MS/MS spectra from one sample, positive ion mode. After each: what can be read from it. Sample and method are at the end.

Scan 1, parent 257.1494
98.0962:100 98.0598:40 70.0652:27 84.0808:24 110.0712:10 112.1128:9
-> Likely formula C12H20N2O4 ([M+H]+, ion C12H21N2O4+). Class: Carboxylic acids and derivatives. Confidence 0.75. The spectrum may be mixed. RT 953 s. CE 50.
Peaks:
- 70.0652 C4H8N+
- 84.0808 C5H10N+
- 98.0598 C5H8NO+
- 98.0962 C6H12N+
- 112.1128 C7H14N+
Chance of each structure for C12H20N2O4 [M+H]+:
- 0.10 CCC(C)C(NC(=O)CN1CCCC1=O)C(=O)O
- 0.06 CC(C)CC(NC(=O)C1CCCN1C=O)C(=O)O (in silico)
- 0.05 CCC(C)C(NC(=O)C1CCCN1C=O)C(=O)O (in silico)
- 0.03 CC(C)CC(NC(=O)CN1CCCC1=O)C(=O)O
- 0.76 something else

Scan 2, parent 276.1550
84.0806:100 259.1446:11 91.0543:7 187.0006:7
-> Likely formula C11H21N3O5 ([M+H]+, ion C11H22N3O5+). Class: Carboxylic acids and derivatives. A better scan would help confirm this. Confidence 0.93. RT 954 s. CE 50.
Peaks:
- 84.0806 C5H10N+
- 91.0543 C7H7+
Chance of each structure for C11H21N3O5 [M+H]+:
- 0.48 lysylglutamic acid, NCCCCC(N)C(=O)NC(CCC(=O)O)C(=O)O
- 0.03 gamma-Glutamyllysine, NCCCCC(NC(=O)CCC(N)C(=O)O)C(=O)O
- 0.49 something else

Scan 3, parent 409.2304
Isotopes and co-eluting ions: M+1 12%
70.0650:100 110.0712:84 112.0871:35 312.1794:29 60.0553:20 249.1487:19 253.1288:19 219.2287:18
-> Likely formula C17H28N8O4 ([M+H]+, ion C17H29N8O4+). Confidence 0.95. RT 953 s. CE 50.
Peaks:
- 70.0650 C4H8N+
- 110.0712 C5H8N3+
- 112.0871 C5H10N3+
- 253.1288 C11H17N4O3+
Chance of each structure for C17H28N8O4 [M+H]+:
- 0.16 NC(N)=NCCCC(NC(=O)C(Cc1cnc[nH]1)NC(=O)C1CCCN1)C(=O)O
- 0.08 NC(N)=NCCCC(N)C(=O)NC(Cc1cnc[nH]1)C(=O)N1CCCC1C(=O)O
- 0.76 something else

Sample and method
Acquired on: Thermo Orbitrap Exploris 240
Run type: pooled QC
Run details: material: Bacterial cells
Study: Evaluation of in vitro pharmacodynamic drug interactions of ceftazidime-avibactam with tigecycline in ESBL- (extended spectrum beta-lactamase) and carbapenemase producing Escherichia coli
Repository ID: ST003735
